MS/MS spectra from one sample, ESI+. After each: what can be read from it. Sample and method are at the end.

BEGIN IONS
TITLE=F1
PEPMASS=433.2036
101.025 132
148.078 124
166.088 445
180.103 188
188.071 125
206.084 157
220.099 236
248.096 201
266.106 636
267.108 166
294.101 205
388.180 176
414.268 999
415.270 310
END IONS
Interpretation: Neutral losses: CH3NO to 388.180. Elutes at 348 s.

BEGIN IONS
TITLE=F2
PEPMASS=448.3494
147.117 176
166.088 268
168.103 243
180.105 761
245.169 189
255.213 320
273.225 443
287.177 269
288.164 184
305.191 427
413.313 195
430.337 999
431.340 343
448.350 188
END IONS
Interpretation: Neutral losses: H2O to 430.337, H2O + NH3 to 413.313. By mass alone: 147.117 C11H15+. Elutes at 362 s.

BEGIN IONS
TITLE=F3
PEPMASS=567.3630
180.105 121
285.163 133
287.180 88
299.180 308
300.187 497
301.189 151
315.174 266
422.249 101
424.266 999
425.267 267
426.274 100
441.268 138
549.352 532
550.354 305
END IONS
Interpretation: Neutral losses: H2O to 549.352. Elutes at 353 s.

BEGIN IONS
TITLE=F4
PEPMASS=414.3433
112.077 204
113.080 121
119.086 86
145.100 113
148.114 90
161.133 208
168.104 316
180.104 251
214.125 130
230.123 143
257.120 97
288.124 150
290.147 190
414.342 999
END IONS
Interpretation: By mass alone: 161.133 C12H17+, 119.086 C9H11+, 112.077 C6H10NO+. Elutes at 355 s.

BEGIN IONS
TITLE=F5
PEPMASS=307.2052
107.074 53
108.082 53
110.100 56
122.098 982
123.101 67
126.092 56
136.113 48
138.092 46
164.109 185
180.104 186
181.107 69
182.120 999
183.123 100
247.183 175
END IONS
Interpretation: Neutral losses: C2H4O2 to 247.183. Elutes at 350 s.

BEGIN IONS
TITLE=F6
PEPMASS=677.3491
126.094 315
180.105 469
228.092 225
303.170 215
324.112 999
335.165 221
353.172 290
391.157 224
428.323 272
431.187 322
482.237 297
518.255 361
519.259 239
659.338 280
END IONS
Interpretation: Neutral losses: H2O to 659.338. Elutes at 338 s.

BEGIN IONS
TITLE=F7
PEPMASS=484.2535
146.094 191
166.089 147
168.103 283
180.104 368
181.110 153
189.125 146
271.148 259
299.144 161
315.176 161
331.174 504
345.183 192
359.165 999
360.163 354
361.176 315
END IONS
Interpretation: Not annotated. Elutes at 357 s.

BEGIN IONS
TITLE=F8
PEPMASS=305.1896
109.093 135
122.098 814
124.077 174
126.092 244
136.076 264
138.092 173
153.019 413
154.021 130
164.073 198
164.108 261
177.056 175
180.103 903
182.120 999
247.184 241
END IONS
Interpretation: By mass alone: 126.092 C7H12NO+. Elutes at 358 s.

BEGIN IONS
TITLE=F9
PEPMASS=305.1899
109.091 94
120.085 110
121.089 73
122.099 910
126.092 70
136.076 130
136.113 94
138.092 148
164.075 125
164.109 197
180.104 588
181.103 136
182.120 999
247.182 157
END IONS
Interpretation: By mass alone: 126.092 C7H12NO+. Elutes at 356 s.

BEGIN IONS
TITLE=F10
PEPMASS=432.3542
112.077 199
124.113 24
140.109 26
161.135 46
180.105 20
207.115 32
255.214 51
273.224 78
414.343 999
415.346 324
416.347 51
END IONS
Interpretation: Neutral losses: H2O to 414.343. Ion formula probably C26H46N3O2+. This scan alone may not settle the call. Elutes at 355 s.

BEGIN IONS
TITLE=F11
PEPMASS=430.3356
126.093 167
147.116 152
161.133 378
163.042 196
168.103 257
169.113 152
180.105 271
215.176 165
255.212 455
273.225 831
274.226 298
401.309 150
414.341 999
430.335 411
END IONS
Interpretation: By mass alone: 161.133 C12H17+, 147.116 C11H15+. Ranked ion formulas (unconfirmed): C24H48NO3S+ (score 0.38, explains 70%). Elutes at 339 s.

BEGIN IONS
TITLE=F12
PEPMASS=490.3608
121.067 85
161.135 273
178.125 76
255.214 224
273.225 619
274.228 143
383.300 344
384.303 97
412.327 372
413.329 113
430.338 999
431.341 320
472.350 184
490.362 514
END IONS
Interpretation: Neutral losses: H2O to 472.350, C2H4O2 to 430.338. Elutes at 367 s.

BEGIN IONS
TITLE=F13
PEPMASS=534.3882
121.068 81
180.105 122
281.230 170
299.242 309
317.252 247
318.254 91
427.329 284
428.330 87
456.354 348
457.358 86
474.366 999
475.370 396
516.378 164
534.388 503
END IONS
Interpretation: Neutral losses: H2O to 516.378, C2H4O2 to 474.366. Elutes at 371 s.

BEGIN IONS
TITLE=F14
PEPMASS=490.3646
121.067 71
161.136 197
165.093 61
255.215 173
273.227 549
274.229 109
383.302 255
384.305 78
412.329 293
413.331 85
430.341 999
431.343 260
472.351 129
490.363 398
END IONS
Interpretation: Neutral losses: H2O to 472.351, C2H4O2 to 430.341. Elutes at 369 s.

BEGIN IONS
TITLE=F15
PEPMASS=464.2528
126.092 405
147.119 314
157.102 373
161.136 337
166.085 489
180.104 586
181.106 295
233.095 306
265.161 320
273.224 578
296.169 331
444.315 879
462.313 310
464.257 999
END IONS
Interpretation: By mass alone: 126.092 C7H12NO+. Elutes at 343 s.

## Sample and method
Listed for the study as a whole: Homo sapiens, Rattus norvegicus
Mass spectrometer: maXis
Preparation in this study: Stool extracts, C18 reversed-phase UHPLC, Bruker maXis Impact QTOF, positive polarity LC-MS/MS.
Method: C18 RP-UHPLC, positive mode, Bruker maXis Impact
Material: stool
Dataset: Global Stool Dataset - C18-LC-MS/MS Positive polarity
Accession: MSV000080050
